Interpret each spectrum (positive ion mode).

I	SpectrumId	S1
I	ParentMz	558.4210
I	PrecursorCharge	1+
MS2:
57.033/8 (C3H5O+)
59.049/100 (C3H7O+)
87.044/5 (C4H7O2+)
99.080/4 (C6H11O+)
115.075/8 (C6H11O2+)
117.091/51 (C6H13O2+)
149.023/23 (C8H5O3+)
175.132/8 (C9H19O3+)
181.985/3
184.073/5
189.056/4
193.050/10 (C10H9O4+)
END
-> [M+NH4]+ of C27H56O10, probably PPG (9), CC(O)COC(C)COC(C)COC(C)COC(C)COC(C)COC(C)COC(C)COC(C)CO. Likely class: Organooxygen compounds. Observed at 14.4 min.
Ranked candidates for C27H56O10 [M+NH4]+: PPG (9), CC(O)COC(C)COC(C)COC(C)COC(C)COC(C)COC(C)COC(C)COC(C)CO: 86% | none of these: 14%

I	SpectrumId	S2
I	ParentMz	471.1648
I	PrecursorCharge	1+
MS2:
69.070/7 (C5H9+)
149.023/100 (C8H5O3+)
150.027/7
193.050/24 (C10H9O4+)
194.053/2
199.076/4 (C13H11O2+)
217.086/27 (C13H13O3+)
218.090/3
261.112/6 (C15H17O4+)
341.066/27 (C18H13O7+)
342.069/5
359.077/5 (C18H15O8+)
385.092/5 (C20H17O8+ loss of C5H10O)
471.165/2 (precursor)
END
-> Tentative composition C25H27O9+. Another ion of the same compound would help confirm this. Observed at 14.6 min.

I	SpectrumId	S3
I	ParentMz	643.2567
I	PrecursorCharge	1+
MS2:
195.063/39 (C8H12NaO4+)
213.073/17 (C8H14NaO5+)
281.100/100 (C12H18NaO6+)
282.103/6
299.110/28 (C12H20NaO7+)
367.136/63 (C16H24NaO8+)
368.139/5
385.147/25 (C16H26NaO9+)
453.173/22 (C20H30NaO10+)
454.176/2
471.183/9 (C20H32NaO11+)
539.208/6
557.220/3
643.255/2 (precursor)
END
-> [M+Na]+ of C28H44O15, probably CC(O)CC(=O)OC(C)CC(=O)OC(C)CC(=O)OC(C)CC(=O)OC(C)CC(=O)OC(C)CC(=O)OC(C)CC(=O)O. Likely class: Carboxylic acids and derivatives. Observed at 14.6 min.
Ranked candidates for C28H44O15 [M+Na]+: CC(O)CC(=O)OC(C)CC(=O)OC(C)CC(=O)OC(C)CC(=O)OC(C)CC(=O)OC(C)CC(=O)OC(C)CC(=O)O: 80% | none of these: 20%

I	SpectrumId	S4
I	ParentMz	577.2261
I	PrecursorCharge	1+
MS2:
129.052/9 (C4H10NaO3+)
149.023/16 (C8H5O3+)
207.065/10 (C11H11O4+)
217.086/5 (C13H13O3+)
227.052/100 (C8H12NaO6+)
228.056/4
235.095/6 (C13H15O4+)
255.084/10 (C10H16NaO6+)
257.078/18 (C13H14NaO4+)
323.147/4
351.180/25 (C19H27O6+)
363.141/5 (C17H24NaO7+)
373.161/5
461.141/77 (C21H26NaO10+)
462.146/7
505.334/43
506.336/3
577.226/73 (precursor)
END
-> Likely formula C27H38O12 ([M+Na]+, ion C27H38NaO12+). This scan alone may not settle the call. Observed at 14.6 min.

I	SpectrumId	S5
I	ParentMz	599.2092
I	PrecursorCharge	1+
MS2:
62.981/4
85.053/4
141.146/5
149.023/9 (C8H5O3+)
156.182/4
180.805/4
193.048/7 (C8H10NaO4+)
207.064/4 (C11H11O4+)
277.068/28 (C12H14NaO6+)
307.121/4
317.841/4
347.112/13 (C18H19O7+)
375.146/14
511.166/12
513.137/100 (C24H26NaO11+ loss of C5H10O)
514.140/21
526.979/4
583.061/4
END
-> Tentative composition C29H36NaO12+. This scan alone may not settle the call. Observed at 14.7 min.

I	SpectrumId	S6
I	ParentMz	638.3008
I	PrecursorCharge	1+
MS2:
69.033/100 (C4H5O+)
87.044/16 (C4H7O2+)
105.054/6 (C4H9O3+)
155.070/37 (C8H11O3+)
173.080/7 (C8H13O4+)
184.074/4
END
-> [M+NH4]+ of C28H44O15, probably CC(O)CC(=O)OC(C)CC(=O)OC(C)CC(=O)OC(C)CC(=O)OC(C)CC(=O)OC(C)CC(=O)OC(C)CC(=O)O. Likely class: Carboxylic acids and derivatives. Observed at 14.7 min.
Ranked candidates for C28H44O15 [M+NH4]+: CC(O)CC(=O)OC(C)CC(=O)OC(C)CC(=O)OC(C)CC(=O)OC(C)CC(=O)OC(C)CC(=O)OC(C)CC(=O)O: 77% | none of these: 23%

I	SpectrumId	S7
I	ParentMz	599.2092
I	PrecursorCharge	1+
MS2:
56.965/4
90.034/4
149.023/14 (C8H5O3+)
207.065/4 (C11H11O4+)
247.249/4
253.107/4 (C13H17O5+)
277.068/32 (C12H14NaO6+)
333.848/5
345.134/5 (C19H21O6+)
347.112/20 (C18H19O7+)
375.141/18 (C18H24NaO7+)
376.152/7
505.013/4
511.168/9
513.075/9
513.136/100 (C24H26NaO11+ loss of C5H10O)
514.141/20
566.407/4
END
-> Likely formula C29H36O12 ([M+Na]+, ion C29H36NaO12+). Observed at 14.7 min.

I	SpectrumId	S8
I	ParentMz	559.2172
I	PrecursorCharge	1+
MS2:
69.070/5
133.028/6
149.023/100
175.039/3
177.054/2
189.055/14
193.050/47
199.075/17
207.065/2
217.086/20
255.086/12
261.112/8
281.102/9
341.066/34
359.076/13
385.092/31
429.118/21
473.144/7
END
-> Candidate ion formulas, none certain: C29H35O11+ 0.86. Assuming C29H35O11+: assigned ions: 473.144 C24H25O10+, 429.118 C22H21O9+, 385.092 C20H17O8+, 359.076 C18H15O8+, 341.066 C18H13O7+, 281.102 C14H17O6+, 261.112 C15H17O4+, 255.086 C12H15O6+, 217.086 C13H13O3+, 199.075 C13H11O2+, 193.050 C10H9O4+, 189.055 C11H9O3+, 149.023 C8H5O3+, 133.028 C8H5O2+, 69.070 C5H9+. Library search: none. Observed at 14.7 min.

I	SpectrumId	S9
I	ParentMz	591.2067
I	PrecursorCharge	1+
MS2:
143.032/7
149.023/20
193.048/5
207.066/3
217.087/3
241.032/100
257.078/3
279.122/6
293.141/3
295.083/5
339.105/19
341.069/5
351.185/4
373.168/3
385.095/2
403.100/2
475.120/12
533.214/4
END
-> The ion is C29H35O13+. Another ion of the same compound would help confirm this. Some main peaks are unassigned, so the spectrum may be mixed. Observed at 14.9 min.

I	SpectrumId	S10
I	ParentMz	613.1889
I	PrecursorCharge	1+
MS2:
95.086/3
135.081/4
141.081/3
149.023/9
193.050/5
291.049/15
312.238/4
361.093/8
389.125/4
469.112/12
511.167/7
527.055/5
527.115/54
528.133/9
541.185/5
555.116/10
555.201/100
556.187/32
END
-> The ion is C29H34NaO13+. This scan alone may not settle the call. Observed at 14.9 min.

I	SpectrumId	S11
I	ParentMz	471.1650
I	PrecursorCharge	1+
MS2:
69.070/6 (C5H9+)
149.023/100 (C8H5O3+)
150.027/6
193.050/28 (C10H9O4+)
194.053/2
199.075/4 (C13H11O2+)
217.086/25 (C13H13O3+)
218.089/3
261.112/7 (C15H17O4+)
341.066/28 (C18H13O7+)
342.069/5
359.076/8 (C18H15O8+)
385.092/6 (C20H17O8+ loss of C5H10O)
471.164/4 (precursor)
END
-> Tentative composition C25H27O9+. May be an in-source fragment. Observed at 14.9 min.

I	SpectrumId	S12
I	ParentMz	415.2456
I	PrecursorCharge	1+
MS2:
55.054/18 (C4H7+)
57.070/21 (C4H9+)
71.049/8 (C4H7O+)
73.065/7 (C4H9O+)
81.070/7 (C6H9+)
83.085/19 (C6H11+)
98.984/41 (H4O4P+)
101.096/30 (C6H13O+)
116.995/4
125.000/23 (C2H6O4P+)
143.010/100 (C2H8O5P+)
155.010/8 (C3H8O5P+)
169.026/4
187.037/5 (C4H12O6P+)
197.058/9 (C6H14O5P+)
199.073/45 (C6H16O5P+)
243.099/32 (C8H20O6P+)
297.147/6
END
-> Likely formula C18H39O8P ([M+H]+, ion C18H40O8P+). Likely class: Organic phosphoric acids and derivatives. Observed at 14.9 min.
Ranked candidates for C18H39O8P [M+H]+: bis(2-butoxyethyl) 2-(3-hydroxybutoxy)ethyl phosphate, CCCCOCCOP(=O)(OCCOCCCC)OCCOCCC(C)O: 30% | bis(2-butoxyethyl) 2-(2-hydroxybutoxy)ethyl phosphate, CCCCOCCOP(=O)(OCCOCCCC)OCCOCC(O)CC (in silico): 6% | bis(2-butoxyethyl) 2-(4-hydroxybutoxy)ethyl phosphate, CCCCOCCOP(=O)(OCCOCCCC)OCCOCCCCO: 5% | bis(2-butoxyethyl) 2-(1-hydroxybutoxy)ethyl phosphate, CCCCOCCOP(=O)(OCCOCCCC)OCCOC(O)CCC: 5% | none of these: 54%

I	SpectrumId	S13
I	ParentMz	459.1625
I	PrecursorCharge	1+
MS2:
69.070/4 (C5H9+)
95.086/4 (C7H11+)
109.101/3 (C8H13+)
121.101/4 (C9H13+)
133.101/4 (C10H13+)
139.000/4 (C4H4NaO4+)
149.023/8 (C8H5O3+)
149.096/3 (C10H13O+)
167.034/7 (C8H7O4+)
185.131/3
217.087/8 (C13H13O3+)
253.107/19 (C13H17O5+)
259.011/4
321.170/35 (C18H25O5+)
343.153/5
361.162/59 (C18H26NaO6+ loss of C4H2O3)
373.091/10
459.162/100 (precursor)
END
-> Likely formula C22H28O9 ([M+Na]+, ion C22H28NaO9+). Observed at 15.0 min.
Ranked candidates for C22H28O9 [M+Na]+: CC(C)(CO)COC(=O)c1ccc(C(=O)OCC(C)(C)COC(=O)C=CC(=O)O)cc1 (in silico): 15% | none of these: 85%

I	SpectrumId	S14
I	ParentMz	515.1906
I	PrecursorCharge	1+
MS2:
69.070/3
149.023/100 (C8H5O3+)
193.050/32 (C10H9O4+)
217.086/24 (C13H13O3+)
253.107/2
261.112/7 (C15H17O4+)
341.066/10 (C18H13O7+)
359.076/7 (C18H15O8+)
385.091/3
427.139/5 (C23H23O8+ loss of C4H8O2)
END
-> Tentative composition C27H31O10+. Observed at 15.0 min.

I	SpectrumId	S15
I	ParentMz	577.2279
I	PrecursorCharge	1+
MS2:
69.070/7 (C5H9+)
149.023/100 (C8H5O3+)
193.050/66 (C10H9O4+)
199.075/5 (C13H11O2+)
217.086/38 (C13H13O3+)
255.086/20 (C12H15O6+)
261.113/13 (C15H17O4+)
279.123/6 (C15H19O5+)
281.101/6 (C14H17O6+)
323.149/22 (C17H23O6+)
341.065/25 (C18H13O7+)
359.076/5 (C18H15O8+)
385.091/14 (C20H17O8+)
427.140/6 (C23H23O8+)
429.118/5 (C22H21O9+)
471.165/5 (C25H27O9+)
505.333/7
577.228/4 (precursor)
END
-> Likely formula C29H36O12 ([M+H]+, ion C29H37O12+). Observed at 15.0 min.

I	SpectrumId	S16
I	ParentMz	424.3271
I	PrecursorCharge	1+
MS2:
57.033/100 (C3H5O+)
59.049/62 (C3H7O+)
69.070/6 (C5H9+)
75.044/3
81.070/24 (C6H9+)
85.949/3
97.065/18 (C6H9O+)
99.080/42 (C6H11O+)
101.096/10 (C6H13O+)
115.075/83 (C6H11O2+)
117.091/24 (C6H13O2+)
127.934/3
149.024/3
157.122/84 (C9H17O2+)
196.134/3
201.046/2
295.327/3
349.141/3
END
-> [M+NH4]+ of C21H42O7; best candidate, uncertain: C=CCOCC(C)OCC(C)OCC(C)OCC(C)OCC(C)OCC(C)O. Observed at 15.0 min.
Ranked candidates for C21H42O7 [M+NH4]+: C=CCOCC(C)OCC(C)OCC(C)OCC(C)OCC(C)OCC(C)O: 62% | C=CCOC(C)COC(C)COC(C)COC(C)COC(C)COC(C)CO (in silico): 3% | none of these: 35%

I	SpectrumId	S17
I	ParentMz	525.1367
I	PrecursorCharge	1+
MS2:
69.069/2 (C5H9+)
143.031/1
149.023/7 (C8H5O3+)
171.005/9
193.048/2 (C8H10NaO4+)
217.084/1
235.096/6 (C13H15O4+)
257.079/14 (C13H14NaO4+)
258.082/2
269.066/1 (C12H13O7+)
291.047/3 (C12H12NaO7+)
337.130/2
359.111/4 (C17H20NaO7+)
423.111/1
467.075/2
467.131/31 (C23H24NaO9+ loss of C2H2O2)
468.135/7
525.137/100 (precursor)
END
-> Likely formula C25H26O11 ([M+Na]+, ion C25H26NaO11+). Observed at 15.1 min.

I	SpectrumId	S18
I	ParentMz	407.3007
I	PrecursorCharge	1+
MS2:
57.033/100 (C3H5O+)
58.036/3
59.049/59 (C3H7O+)
69.070/4 (C5H9+)
75.044/6 (C3H7O2+)
79.054/4
81.070/24 (C6H9+)
97.065/19 (C6H9O+)
99.080/27 (C6H11O+)
101.096/4
115.075/68 (C6H11O2+)
117.091/15 (C6H13O2+)
149.023/6
157.122/36 (C9H17O2+)
193.049/9
END
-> [M+H]+ of C21H42O7; best candidate, uncertain: C=CCOCC(C)OCC(C)OCC(C)OCC(C)OCC(C)OCC(C)O. Likely class: Organooxygen compounds. Observed at 15.1 min.
Ranked candidates for C21H42O7 [M+H]+: C=CCOCC(C)OCC(C)OCC(C)OCC(C)OCC(C)OCC(C)O: 55% | none of these: 45%

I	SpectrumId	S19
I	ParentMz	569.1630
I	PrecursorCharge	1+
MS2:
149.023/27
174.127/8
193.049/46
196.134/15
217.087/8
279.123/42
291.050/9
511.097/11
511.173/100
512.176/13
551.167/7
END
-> The ion is C27H30NaO12+. Another ion of the same compound would help confirm this. Observed at 15.1 min.

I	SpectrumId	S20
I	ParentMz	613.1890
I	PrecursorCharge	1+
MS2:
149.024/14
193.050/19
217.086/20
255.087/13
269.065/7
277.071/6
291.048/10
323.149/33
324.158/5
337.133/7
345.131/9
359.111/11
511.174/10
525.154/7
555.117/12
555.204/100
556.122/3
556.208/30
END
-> The ion is C29H34NaO13+. This scan alone may not settle the call. Observed at 15.2 min.

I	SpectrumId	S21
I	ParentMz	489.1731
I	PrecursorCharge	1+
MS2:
125.096/1 (C8H13O+)
139.073/4 (C6H12NaO2+)
149.023/5 (C8H5O3+)
151.812/1
193.050/1 (C10H9O4+)
207.063/5 (C9H12NaO4+)
217.086/3 (C13H13O3+)
235.098/2
263.770/1
275.091/4 (C15H15O5+)
305.102/1 (C16H17O6+)
373.090/10 (C17H18NaO8+)
373.161/11
374.170/2 (C19H27NaO6+•)
391.173/5 (C19H28NaO7+ loss of C4H2O3)
403.104/2
417.256/2
489.173/100 (precursor)
END
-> Likely formula C23H30O10 ([M+Na]+, ion C23H30NaO10+). Observed at 15.2 min.

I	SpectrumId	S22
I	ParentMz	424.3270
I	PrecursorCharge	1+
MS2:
57.033/100 (C3H5O+)
59.049/32 (C3H7O+)
69.070/3
75.044/4
81.070/16 (C6H9+)
97.065/10 (C6H9O+)
99.080/33 (C6H11O+)
101.096/3
115.075/62 (C6H11O2+)
117.091/18 (C6H13O2+)
127.906/2
139.822/3
157.122/67 (C9H17O2+)
271.842/2
271.969/2
END
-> [M+NH4]+ of C21H42O7; best candidate, uncertain: C=CCOCC(C)OCC(C)OCC(C)OCC(C)OCC(C)OCC(C)O. Likely class: Organooxygen compounds. Observed at 15.2 min.
Ranked candidates for C21H42O7 [M+NH4]+: C=CCOCC(C)OCC(C)OCC(C)OCC(C)OCC(C)OCC(C)O: 62% | C=CCOC(C)COC(C)COC(C)COC(C)COC(C)COC(C)CO (in silico): 3% | none of these: 35%

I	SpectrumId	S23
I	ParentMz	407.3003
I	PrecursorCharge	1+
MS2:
57.033/100 (C3H5O+)
58.037/5
59.049/44 (C3H7O+)
60.052/2
75.044/3
79.054/3
81.070/17 (C6H9+)
87.080/2
97.065/16 (C6H9O+)
99.080/24 (C6H11O+)
101.096/2
115.075/48 (C6H11O2+)
116.078/5
117.091/11 (C6H13O2+)
118.095/2
157.122/28 (C9H17O2+)
158.125/2
371.241/8
END
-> [M+H]+ of C21H42O7; best candidate, uncertain: C=CCOCC(C)OCC(C)OCC(C)OCC(C)OCC(C)OCC(C)O. Likely class: Organooxygen compounds. Observed at 15.2 min.
Ranked candidates for C21H42O7 [M+H]+: C=CCOCC(C)OCC(C)OCC(C)OCC(C)OCC(C)OCC(C)O: 55% | none of these: 45%

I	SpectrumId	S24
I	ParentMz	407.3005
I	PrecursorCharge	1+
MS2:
53.002/2
57.033/100 (C3H5O+)
58.037/5
59.049/45 (C3H7O+)
69.070/4
75.044/5 (C3H7O2+)
79.054/3
81.070/18 (C6H9+)
97.065/14 (C6H9O+)
99.080/22 (C6H11O+)
101.097/2
115.075/47 (C6H11O2+)
116.079/4
117.091/9 (C6H13O2+)
157.122/29 (C9H17O2+)
158.126/2
371.241/14
END
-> [M+H]+ of C21H42O7; best candidate, uncertain: C=CCOCC(C)OCC(C)OCC(C)OCC(C)OCC(C)OCC(C)O. Likely class: Organooxygen compounds. Observed at 15.3 min.
Ranked candidates for C21H42O7 [M+H]+: C=CCOCC(C)OCC(C)OCC(C)OCC(C)OCC(C)OCC(C)O: 55% | none of these: 45%

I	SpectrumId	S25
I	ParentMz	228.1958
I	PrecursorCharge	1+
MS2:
67.052/9
81.068/28
83.084/31
95.084/100
95.090/14
97.100/26
107.084/10
109.101/74 (C8H13+)
111.080/10 (C7H11O+)
119.086/15 (C9H11+)
123.117/14 (C9H15+)
133.101/23 (C10H13+ loss of C3H13NO2)
147.117/10 (C11H15+ loss of C2H11NO2)
151.148/12 (C11H19+ loss of C2H7NO2)
175.148/58 (C13H19+ loss of 2 H2O + NH3)
193.159/18 (C13H21O+ loss of H2O + NH3)
210.185/45 (C13H24NO+ loss of H2O)
228.198/11 (precursor)
END
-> The ion is C13H26NO2+. Observed at 15.3 min.

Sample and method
Source given for the study: environmental samples
MS platform: Q Exactive
Preparation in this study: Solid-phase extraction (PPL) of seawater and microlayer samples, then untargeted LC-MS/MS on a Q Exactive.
Material: total organic matter
Setting: seaspray mesocosm
Extract: solid-phase extraction (PPL)
Data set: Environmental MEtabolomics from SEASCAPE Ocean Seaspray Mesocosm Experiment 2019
